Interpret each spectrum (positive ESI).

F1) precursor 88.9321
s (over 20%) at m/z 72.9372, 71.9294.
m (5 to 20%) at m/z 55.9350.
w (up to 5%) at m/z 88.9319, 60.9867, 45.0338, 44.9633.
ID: Likely inorganic or metal-containing ion. Confidence 0.80. tR 7.5 min.

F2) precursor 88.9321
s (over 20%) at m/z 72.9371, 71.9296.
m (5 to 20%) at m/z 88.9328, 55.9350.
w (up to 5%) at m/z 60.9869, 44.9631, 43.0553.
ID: Likely inorganic or metal-containing ion. Confidence 0.80. tR 6.4 min.

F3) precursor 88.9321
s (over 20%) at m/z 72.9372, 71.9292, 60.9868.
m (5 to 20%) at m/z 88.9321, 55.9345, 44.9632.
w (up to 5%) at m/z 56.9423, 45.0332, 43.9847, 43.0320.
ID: Likely inorganic or metal-containing ion. Confidence 0.80. tR 5.2 min.

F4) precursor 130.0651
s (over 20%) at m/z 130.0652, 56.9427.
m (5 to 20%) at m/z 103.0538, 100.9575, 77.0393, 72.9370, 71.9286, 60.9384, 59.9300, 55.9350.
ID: Composition C9H8N+; not identified further. A better scan would help confirm this. Much of the strong signal is not assigned to this ion. tR 6.2 min.

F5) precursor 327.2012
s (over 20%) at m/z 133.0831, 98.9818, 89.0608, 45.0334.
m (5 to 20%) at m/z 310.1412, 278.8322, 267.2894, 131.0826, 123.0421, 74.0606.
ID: [M+H]+ of C14H30O8; best candidate, uncertain: heptaethylene glycol, OCCOCCOCCOCCOCCOCCOCCO. tR 5.2 min.

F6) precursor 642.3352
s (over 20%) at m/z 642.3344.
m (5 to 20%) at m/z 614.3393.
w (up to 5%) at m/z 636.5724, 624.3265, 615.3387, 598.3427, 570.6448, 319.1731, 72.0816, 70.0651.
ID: Mass differences fit CO to 614.3393, CO2 to 598.3427. Fragments with one fitting formula: 70.0651 C4H8N+. Possible markers: 70.0651 (proline immonium). No confident formula. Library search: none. tR 6.2 min.

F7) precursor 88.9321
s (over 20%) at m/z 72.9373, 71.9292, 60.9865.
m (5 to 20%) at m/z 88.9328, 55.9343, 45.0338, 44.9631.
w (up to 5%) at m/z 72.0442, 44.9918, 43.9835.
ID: Likely inorganic or metal-containing ion. Confidence 0.80. tR 4.0 min.

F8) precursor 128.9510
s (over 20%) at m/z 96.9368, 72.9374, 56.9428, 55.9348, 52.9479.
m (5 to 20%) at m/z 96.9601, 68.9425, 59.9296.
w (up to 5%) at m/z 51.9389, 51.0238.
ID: Likely inorganic or metal-containing ion. Confidence 0.80. tR 7.3 min.

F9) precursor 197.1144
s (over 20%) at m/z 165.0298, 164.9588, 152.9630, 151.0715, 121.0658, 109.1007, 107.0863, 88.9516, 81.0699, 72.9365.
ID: Mass differences fit C2H6O to 151.0715. No confident formula. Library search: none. tR 5.6 min.

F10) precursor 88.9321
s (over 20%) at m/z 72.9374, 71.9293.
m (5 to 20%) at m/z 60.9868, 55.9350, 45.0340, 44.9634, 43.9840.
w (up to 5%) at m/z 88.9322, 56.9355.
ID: Likely inorganic or metal-containing ion. Confidence 0.80. tR 4.6 min.

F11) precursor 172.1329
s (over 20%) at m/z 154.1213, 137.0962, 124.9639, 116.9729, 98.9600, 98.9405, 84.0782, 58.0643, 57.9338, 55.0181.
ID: Ion C9H18NO2+, likely [M+H]+ of C9H17NO2; structure open. Much of the strong signal is not assigned to this ion. tR 4.2 min.

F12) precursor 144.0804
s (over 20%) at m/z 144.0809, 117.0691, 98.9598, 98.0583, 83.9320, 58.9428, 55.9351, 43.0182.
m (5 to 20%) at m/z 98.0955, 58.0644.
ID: Best ion formula, uncertain: C10H10N+. This spectrum alone may not be enough to confirm it. Much of the strong signal is not assigned to this ion. tR 4.1 min.

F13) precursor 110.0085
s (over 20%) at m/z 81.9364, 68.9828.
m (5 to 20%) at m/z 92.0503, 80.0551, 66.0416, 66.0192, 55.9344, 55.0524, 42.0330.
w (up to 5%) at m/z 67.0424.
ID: Likely inorganic or metal-containing ion. Confidence 0.80. tR 5.0 min.

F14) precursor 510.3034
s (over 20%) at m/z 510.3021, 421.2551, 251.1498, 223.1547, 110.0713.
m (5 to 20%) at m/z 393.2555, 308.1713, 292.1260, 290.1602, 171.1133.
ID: Tentatively CC(C)CC(NC(=O)CNC(=O)C(CC(C)C)NC(=O)C(N)Cc1cnc[nH]1)C(=O)NC(C)C(=O)O or a related isomer (C23H39N7O6, [M+H]+). Class: Polypeptides. Confidence 0.52. tR 4.9 min.
Assigned peaks: 110.0713 = C5H8N3+; 171.1133 = C8H15N2O2+; 223.1547 = C11H19N4O+; 251.1498 = C12H19N4O2+; 292.1260 = C9H18N5O6+; 308.1713 = C14H22N5O3+; 421.2551 = C20H33N6O4+; 510.3021 = C23H40N7O6+ (precursor)
Candidates for C23H39N7O6 [M+H]+, with the chance of each: CC(C)CC(NC(=O)CNC(=O)C(CC(C)C)NC(=O)C(N)Cc1cnc[nH]1)C(=O)NC(C)C(=O)O: 16%; CCC(C)C(NC(=O)C(N)Cc1cnc[nH]1)C(=O)NCC(=O)NC(CC(C)C)C(=O)NC(C)C(=O)O (in silico): 3%; not listed: 81%

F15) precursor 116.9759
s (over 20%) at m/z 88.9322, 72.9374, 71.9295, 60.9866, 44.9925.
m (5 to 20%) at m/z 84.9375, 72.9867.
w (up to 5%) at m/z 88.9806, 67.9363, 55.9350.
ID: Likely inorganic or metal-containing ion. Confidence 0.80. tR 3.7 min.

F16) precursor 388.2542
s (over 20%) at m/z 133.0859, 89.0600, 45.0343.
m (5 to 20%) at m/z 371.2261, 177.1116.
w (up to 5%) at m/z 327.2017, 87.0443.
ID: Likely Octaethylene glycol, OCCOCCOCCOCCOCCOCCOCCOCCO (C16H34O9, [M+NH4]+). Class: Organooxygen compounds. Confidence 0.87. tR 5.5 min.
Assigned peaks: 45.0343 = C2H5O+; 89.0600 = C4H9O2+ (piece *CCOCCO); 133.0859 = C6H13O3+ (piece *CCOCCOCCO); 177.1116 = C8H17O4+ (piece *CCOCCOCCOCCO); 371.2261 = C16H35O9+
Candidates for C16H34O9 [M+NH4]+, with the chance of each: Octaethylene glycol, OCCOCCOCCOCCOCCOCCOCCOCCO: 87%; not listed: 13%

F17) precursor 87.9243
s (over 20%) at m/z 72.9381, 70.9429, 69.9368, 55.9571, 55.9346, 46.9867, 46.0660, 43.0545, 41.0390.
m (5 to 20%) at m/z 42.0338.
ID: No confident formula. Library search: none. tR 7.0 min.

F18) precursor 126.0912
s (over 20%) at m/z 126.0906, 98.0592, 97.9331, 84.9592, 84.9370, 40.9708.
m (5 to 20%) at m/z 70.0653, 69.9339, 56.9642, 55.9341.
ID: Composition C7H12NO+; not identified further. Much of the strong signal is not assigned to this ion. tR 4.0 min.

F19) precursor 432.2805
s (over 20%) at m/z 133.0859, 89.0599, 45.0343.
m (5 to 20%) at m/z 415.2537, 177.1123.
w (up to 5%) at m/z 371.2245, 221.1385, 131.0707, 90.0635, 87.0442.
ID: Likely Nonaethylene glycol, OCCOCCOCCOCCOCCOCCOCCOCCOCCO (C18H38O10, [M+NH4]+). Class: Organooxygen compounds. Confidence 0.86. tR 5.8 min.
Assigned peaks: 45.0343 = C2H5O+; 87.0442 = C4H7O2+; 89.0599 = C4H9O2+ (piece *CCOCCO); 133.0859 = C6H13O3+ (piece *CCOCCOCCO); 177.1123 = C8H17O4+ (piece *CCOCCOCCOCCO); 415.2537 = C18H39O10+
Candidates for C18H38O10 [M+NH4]+, with the chance of each: Nonaethylene glycol, OCCOCCOCCOCCOCCOCCOCCOCCOCCO: 86%; not listed: 14%

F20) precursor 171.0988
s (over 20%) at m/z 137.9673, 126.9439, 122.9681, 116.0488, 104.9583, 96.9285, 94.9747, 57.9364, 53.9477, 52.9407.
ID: No confident formula. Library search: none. tR 5.2 min.

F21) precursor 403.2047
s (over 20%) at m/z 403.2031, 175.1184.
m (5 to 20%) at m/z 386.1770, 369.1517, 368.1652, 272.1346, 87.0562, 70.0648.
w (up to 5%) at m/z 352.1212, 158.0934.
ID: Tentatively Asn-Asn-Arg, NC(=O)CC(N)C(=O)NC(CC(N)=O)C(=O)NC(CCCN=C(N)N)C(=O)O or a related isomer (C14H26N8O6, [M+H]+). Class: Polypeptides. Confidence 0.52. tR 4.0 min.
Assigned peaks: 70.0648 = C4H8N+; 175.1184 = C6H15N4O2+; 272.1346 = C10H18N5O4+; 386.1770 = C14H24N7O6+; 403.2031 = C14H27N8O6+ (precursor)
Candidates for C14H26N8O6 [M+H]+, with the chance of each: Asn-Asn-Arg, NC(=O)CC(N)C(=O)NC(CC(N)=O)C(=O)NC(CCCN=C(N)N)C(=O)O: 35%; not listed: 65%

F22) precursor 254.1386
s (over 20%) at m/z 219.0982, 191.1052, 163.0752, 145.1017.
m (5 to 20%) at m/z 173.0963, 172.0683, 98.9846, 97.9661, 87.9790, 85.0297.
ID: Best ion formula, uncertain: C13H20NO4+. A better scan would help confirm this. tR 7.7 min.

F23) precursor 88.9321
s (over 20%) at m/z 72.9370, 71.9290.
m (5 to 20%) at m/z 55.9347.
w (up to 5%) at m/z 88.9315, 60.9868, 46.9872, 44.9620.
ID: Likely inorganic or metal-containing ion. Confidence 0.80. tR 6.9 min.

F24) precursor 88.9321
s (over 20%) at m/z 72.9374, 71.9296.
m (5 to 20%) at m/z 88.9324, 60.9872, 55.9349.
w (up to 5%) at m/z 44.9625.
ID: Likely inorganic or metal-containing ion. Confidence 0.80. tR 5.8 min.

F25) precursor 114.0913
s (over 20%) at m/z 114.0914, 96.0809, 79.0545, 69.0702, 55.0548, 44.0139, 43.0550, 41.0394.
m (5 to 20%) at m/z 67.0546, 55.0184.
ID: Likely Caprolactam, OC1=NCCCCC1 or a close isomer (C6H11NO, [M+H]+). Class: Lactams. Confidence 0.86. tR 4.3 min.
Assigned peaks: 41.0394 = C3H5+; 43.0550 = C3H7+; 44.0139 = CH2NO+; 55.0184 = C3H3O+; 55.0548 = C4H7+; 67.0546 = C5H7+; 69.0702 = C5H9+; 79.0545 = C6H7+; 96.0809 = C6H10N+; 114.0914 = C6H12NO+ (precursor)
Candidates for C6H11NO [M+H]+, with the chance of each: Caprolactam, OC1=NCCCCC1: 47%; Cyclohexanone oxime, ON=C1CCCCC1: 3%; not listed: 50%

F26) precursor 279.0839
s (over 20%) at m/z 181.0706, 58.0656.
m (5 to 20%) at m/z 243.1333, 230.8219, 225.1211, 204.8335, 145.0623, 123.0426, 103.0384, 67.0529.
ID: Fragments with one fitting formula: 103.0384 C4H7O3+, 58.0656 C3H8N+. No confident formula. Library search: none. tR 6.5 min.

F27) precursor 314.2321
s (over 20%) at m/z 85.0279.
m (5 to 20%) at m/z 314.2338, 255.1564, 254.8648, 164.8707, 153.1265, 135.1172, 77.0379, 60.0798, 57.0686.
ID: Composition C17H32NO4+; not identified further. A better scan would help confirm this. Confidence 0.96. tR 7.6 min.
Assigned peaks: 60.0798 = C3H10N+; 77.0379 = C6H5+; 85.0279 = C4H5O2+; 135.1172 = C10H15+; 153.1265 = C10H17O+; 314.2338 = C17H32NO4+ (precursor)

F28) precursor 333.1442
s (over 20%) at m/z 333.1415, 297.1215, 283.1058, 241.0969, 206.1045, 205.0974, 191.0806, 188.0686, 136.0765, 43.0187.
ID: Mass differences fit 2 H2O to 297.1215. No confident formula. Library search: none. tR 7.2 min.

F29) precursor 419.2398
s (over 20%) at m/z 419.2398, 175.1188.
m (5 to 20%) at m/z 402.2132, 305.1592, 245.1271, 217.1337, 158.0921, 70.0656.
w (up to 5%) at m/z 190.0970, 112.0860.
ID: Likely prolylphenylalanylarginine, NC(N)=NCCCC(NC(=O)C(Cc1ccccc1)NC(=O)C1CCCN1)C(=O)O or a close isomer (C20H30N6O4, [M+H]+). Class: Polypeptides. Confidence 0.75. tR 5.3 min.
Assigned peaks: 70.0656 = C4H8N+; 112.0860 = C5H10N3+; 158.0921 = C6H12N3O2+; 175.1188 = C6H15N4O2+; 190.0970 = C10H12N3O+; 217.1337 = C13H17N2O+; 305.1592 = C15H21N4O3+; 402.2132 = C20H28N5O4+; 419.2398 = C20H31N6O4+ (precursor)
Candidates for C20H30N6O4 [M+H]+, with the chance of each: prolylphenylalanylarginine, NC(N)=NCCCC(NC(=O)C(Cc1ccccc1)NC(=O)C1CCCN1)C(=O)O: 75%; not listed: 25%

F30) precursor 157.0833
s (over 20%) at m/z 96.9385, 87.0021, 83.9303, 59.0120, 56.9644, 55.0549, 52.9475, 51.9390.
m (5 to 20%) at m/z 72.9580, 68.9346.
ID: Fragments with one fitting formula: 59.0120 C2H3O2+. No confident formula. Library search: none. tR 3.7 min.

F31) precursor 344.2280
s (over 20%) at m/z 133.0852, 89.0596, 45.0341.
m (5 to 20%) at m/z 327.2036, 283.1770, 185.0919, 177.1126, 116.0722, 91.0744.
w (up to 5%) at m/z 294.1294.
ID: [M+NH4]+ of C14H30O8: heptaethylene glycol, OCCOCCOCCOCCOCCOCCOCCO. A better scan would help confirm this. Confidence 0.91. tR 5.2 min.
Assigned peaks: 45.0341 = C2H5O+; 89.0596 = C4H9O2+ (piece *CCOCCO); 91.0744 = C4H11O2+ (piece *CCOCCO); 133.0852 = C6H13O3+ (piece *CCOCCOCCO); 177.1126 = C8H17O4+ (piece *CCOCCOCCOCCO)
Candidates for C14H30O8 [M+NH4]+, with the chance of each: heptaethylene glycol, OCCOCCOCCOCCOCCOCCOCCO: 91%; not listed: 9%

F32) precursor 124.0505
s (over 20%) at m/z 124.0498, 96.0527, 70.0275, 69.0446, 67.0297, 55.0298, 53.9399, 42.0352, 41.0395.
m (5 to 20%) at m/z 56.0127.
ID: Best ion formula, uncertain: C5H6N3O+. This spectrum alone may not be enough to confirm it. Confidence 0.84. tR 4.2 min.
Assigned peaks: 55.0298 = C2H3N2+; 56.0127 = C2H2NO+; 67.0297 = C3H3N2+; 69.0446 = C3H5N2+; 124.0498 = C5H6N3O+ (precursor)

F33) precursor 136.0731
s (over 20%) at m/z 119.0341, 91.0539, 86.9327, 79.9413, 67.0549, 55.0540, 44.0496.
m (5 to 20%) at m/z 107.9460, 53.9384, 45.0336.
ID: Composition C6H11NNaO+; not identified further. This ion alone may not settle the call. Much of the strong signal is not assigned to this ion. tR 4.3 min.

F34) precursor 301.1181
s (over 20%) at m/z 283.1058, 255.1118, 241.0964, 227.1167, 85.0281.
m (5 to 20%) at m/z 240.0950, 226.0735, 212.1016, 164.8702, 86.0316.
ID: Composition C16H17N2O4+; not identified further. A better scan would help confirm this. Confidence 0.92. tR 7.3 min.
Assigned peaks: 85.0281 = C4H5O2+; 226.0735 = C13H10N2O2+•; 227.1167 = C14H15N2O+; 241.0964 = C14H13N2O2+; 255.1118 = C15H15N2O2+

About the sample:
Sample origin: Homo sapiens
MS platform: 6545 Q-TOF LC/MS
Method: reversed-phase LC
Dose: 5 uL injection
Title: Metabolomics Workbench ST001753 - GNPS Modifying Chromatography Conditions for Improved Unknown Feature Identification in Untargeted Metabolomics
